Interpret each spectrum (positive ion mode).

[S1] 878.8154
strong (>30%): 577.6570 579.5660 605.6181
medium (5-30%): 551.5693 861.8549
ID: Best ion formula, uncertain: C55H108NO6+. A better scan would help confirm this. Eluted at 1725 s.

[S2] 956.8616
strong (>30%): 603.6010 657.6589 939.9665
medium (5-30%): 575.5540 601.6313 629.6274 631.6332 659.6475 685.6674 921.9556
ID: Best ion formula, uncertain: C61H114NO6+. Eluted at 1725 s.

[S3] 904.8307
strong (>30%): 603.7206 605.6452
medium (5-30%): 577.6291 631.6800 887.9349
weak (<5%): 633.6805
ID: Best ion formula, uncertain: C57H110NO6+. Eluted at 1729 s.
Annotated peaks: 577.6291 C40H81O+

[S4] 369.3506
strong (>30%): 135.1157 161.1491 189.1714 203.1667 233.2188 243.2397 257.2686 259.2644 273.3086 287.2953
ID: Best ion formula, uncertain: C27H45+. A better scan would help confirm this. Much of the strong signal is not assigned to this ion. Eluted at 1730 s.

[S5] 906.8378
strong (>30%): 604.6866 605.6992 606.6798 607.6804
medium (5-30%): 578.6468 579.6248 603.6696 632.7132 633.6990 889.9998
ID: Best ion formula, uncertain: C57H110NO6+. What was isolated is the M+2 isotope of that ion. Eluted at 1731 s.

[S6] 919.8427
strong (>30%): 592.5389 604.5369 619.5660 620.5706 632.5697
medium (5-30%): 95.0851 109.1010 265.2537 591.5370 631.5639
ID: Best ion formula, uncertain: C57H111N2O6+. This ion alone may not settle the call. Eluted at 1732 s.

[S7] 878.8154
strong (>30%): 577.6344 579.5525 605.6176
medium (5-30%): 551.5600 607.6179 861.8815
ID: Best ion formula, uncertain: C55H108NO6+. Eluted at 1734 s.

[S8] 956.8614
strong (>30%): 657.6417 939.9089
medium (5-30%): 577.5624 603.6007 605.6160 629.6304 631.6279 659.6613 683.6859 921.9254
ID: Best ion formula, uncertain: C61H114NO6+. Eluted at 1734 s.

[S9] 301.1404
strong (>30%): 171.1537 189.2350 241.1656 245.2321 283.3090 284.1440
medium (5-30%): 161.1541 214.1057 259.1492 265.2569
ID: Ion formula C16H22NaO4+; adduct and structure open. This ion alone may not settle the call. Much of the strong signal is not assigned to this ion. Eluted at 1736 s.

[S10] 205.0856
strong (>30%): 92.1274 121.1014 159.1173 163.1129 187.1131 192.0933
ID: Ion formula C12H13O3+; adduct and structure open. A better scan would help confirm this. Eluted at 1737 s.

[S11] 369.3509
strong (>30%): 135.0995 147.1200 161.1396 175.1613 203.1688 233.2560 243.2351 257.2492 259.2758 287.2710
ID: Best ion formula, uncertain: C27H45+. A better scan would help confirm this. Much of the strong signal is not assigned to this ion. Eluted at 1739 s.

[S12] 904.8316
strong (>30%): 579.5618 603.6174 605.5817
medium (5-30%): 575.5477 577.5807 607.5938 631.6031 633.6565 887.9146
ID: Ion formula C57H110NO6+; adduct and structure open. A better scan would help confirm this. Eluted at 1739 s.

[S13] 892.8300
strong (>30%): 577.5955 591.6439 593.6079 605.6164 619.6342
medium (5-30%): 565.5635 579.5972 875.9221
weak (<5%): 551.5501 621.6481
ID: Best ion formula, uncertain: C56H110NO6+. Eluted at 1740 s.

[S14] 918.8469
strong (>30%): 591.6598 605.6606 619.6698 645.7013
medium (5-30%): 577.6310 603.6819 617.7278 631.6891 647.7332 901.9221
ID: Best ion formula, uncertain: C58H112NO6+. Eluted at 1741 s.

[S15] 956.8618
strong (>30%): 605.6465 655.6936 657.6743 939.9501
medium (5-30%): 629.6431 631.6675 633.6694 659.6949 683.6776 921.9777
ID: Best ion formula, uncertain: C61H114NO6+. Eluted at 1743 s.

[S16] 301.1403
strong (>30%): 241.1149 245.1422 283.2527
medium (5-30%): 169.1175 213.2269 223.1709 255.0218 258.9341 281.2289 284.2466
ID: Ion formula C16H22NaO4+; adduct and structure open. This ion alone may not settle the call. Much of the strong signal is not assigned to this ion. Eluted at 1745 s.

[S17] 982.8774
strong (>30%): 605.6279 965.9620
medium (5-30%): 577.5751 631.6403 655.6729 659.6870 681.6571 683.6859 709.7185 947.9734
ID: Best ion formula, uncertain: C63H116NO6+. A better scan would help confirm this. Eluted at 1746 s.

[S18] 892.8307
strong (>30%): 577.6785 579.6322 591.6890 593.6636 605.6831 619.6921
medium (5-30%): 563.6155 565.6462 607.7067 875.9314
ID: Best ion formula, uncertain: C56H110NO6+. A better scan would help confirm this. Eluted at 1749 s.

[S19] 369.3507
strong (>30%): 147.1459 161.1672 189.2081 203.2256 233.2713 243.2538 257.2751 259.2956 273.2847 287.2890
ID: Ion formula C27H45+; adduct and structure open. A better scan would help confirm this. Much of the strong signal is not assigned to this ion. Eluted at 1751 s.

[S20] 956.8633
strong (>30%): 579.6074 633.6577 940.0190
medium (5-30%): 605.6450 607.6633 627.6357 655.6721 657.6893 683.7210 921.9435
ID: Ion formula C61H114NO6+; adduct and structure open. Eluted at 1753 s.

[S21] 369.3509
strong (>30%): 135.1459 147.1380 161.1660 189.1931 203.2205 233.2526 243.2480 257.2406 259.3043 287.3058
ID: Best ion formula, uncertain: C27H45+. A better scan would help confirm this. Much of the strong signal is not assigned to this ion. Eluted at 1756 s.

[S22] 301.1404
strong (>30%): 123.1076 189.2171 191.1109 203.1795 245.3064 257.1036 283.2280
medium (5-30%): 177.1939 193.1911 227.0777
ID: Best ion formula, uncertain: C16H22NaO4+. A better scan would help confirm this. Much of the strong signal is not assigned to this ion. Eluted at 1757 s.

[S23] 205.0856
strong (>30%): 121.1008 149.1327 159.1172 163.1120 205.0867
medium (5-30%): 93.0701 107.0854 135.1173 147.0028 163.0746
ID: Best ion formula, uncertain: C12H13O3+. A better scan would help confirm this. Eluted at 1757 s.

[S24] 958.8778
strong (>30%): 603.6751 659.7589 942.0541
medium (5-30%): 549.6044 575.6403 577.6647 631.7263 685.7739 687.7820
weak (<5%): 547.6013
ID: Best ion formula, uncertain: C61H116NO6+. Eluted at 1759 s.

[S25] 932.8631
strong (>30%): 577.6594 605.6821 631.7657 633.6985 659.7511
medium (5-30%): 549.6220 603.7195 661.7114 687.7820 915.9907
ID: Best ion formula, uncertain: C59H114NO6+. Eluted at 1762 s.

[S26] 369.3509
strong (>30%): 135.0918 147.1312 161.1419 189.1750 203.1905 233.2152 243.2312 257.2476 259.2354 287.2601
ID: Best ion formula, uncertain: C27H45+. A better scan would help confirm this. Much of the strong signal is not assigned to this ion. Eluted at 1765 s.

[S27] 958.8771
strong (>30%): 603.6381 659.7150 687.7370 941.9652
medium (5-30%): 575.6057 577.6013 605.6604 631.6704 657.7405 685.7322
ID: Best ion formula, uncertain: C61H116NO6+. Eluted at 1767 s.

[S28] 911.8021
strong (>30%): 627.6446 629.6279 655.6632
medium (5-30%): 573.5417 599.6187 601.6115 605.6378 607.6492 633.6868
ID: Ion formula C57H108NaO6+; adduct and structure open. A better scan would help confirm this. Eluted at 1768 s.

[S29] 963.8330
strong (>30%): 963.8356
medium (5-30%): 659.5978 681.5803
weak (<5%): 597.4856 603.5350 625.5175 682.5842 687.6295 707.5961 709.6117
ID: Best ion formula, uncertain: C61H112NaO6+. Eluted at 1768 s.
Annotated peaks: 603.5350 C39H71O4+ | 659.5978 C43H79O4+ | 687.6295 C45H83O4+ | 707.5961 C45H80NaO4+ | 963.8356 precursor

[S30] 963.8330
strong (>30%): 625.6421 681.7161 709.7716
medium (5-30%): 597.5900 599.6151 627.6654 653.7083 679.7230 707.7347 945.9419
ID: Best ion formula, uncertain: C61H112NaO6+. A better scan would help confirm this. Eluted at 1768 s.

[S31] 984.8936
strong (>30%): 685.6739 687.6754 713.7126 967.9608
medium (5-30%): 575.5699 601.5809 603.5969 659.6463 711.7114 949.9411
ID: Best ion formula, uncertain: C63H118NO6+. Eluted at 1769 s.

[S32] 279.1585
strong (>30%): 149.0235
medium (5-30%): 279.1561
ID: C16H23O4+; most likely C16H22O4 as [M+H]+. No structure assigned. Eluted at 1770 s.
Annotated peaks: 149.0235 C8H5O3+ | 279.1561 precursor
Structure candidates for C16H22O4 [M+H]+, most likely first: Diisobutyl phthalate, CC(C)COC(=O)c1ccccc1C(=O)OCC(C)C, p=0.27 | Dibutyl phthalate, CCCCOC(=O)c1ccccc1C(=O)OCCCC, p=0.08 | Octyl hydrogen phthalate, CCCCCCCCOC(=O)c1ccccc1C(=O)O, p=0.06 | not listed, p=0.59

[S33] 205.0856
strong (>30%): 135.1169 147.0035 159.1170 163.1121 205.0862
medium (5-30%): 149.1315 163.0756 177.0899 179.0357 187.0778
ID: Best ion formula, uncertain: C12H13O3+. A better scan would help confirm this. Eluted at 1771 s.

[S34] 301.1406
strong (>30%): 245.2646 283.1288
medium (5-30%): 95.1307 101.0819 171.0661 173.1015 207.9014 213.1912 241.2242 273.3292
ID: Best ion formula, uncertain: C16H22NaO4+. A better scan would help confirm this. Eluted at 1773 s.

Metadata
Species: Homo sapiens
Mass spectrometer: LTQ Orbitrap Velos
Preparation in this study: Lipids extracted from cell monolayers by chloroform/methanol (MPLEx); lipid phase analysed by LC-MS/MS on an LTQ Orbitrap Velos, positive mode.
Run details: time: 24 h; extract: chloroform/methanol lipid phase (MPLEx); material: hepatocarcinoma cell line cells; method: lipidomics LC-MS/MS positive mode, LTQ Orbitrap Velos; treatment: mock infection (no virus)
Data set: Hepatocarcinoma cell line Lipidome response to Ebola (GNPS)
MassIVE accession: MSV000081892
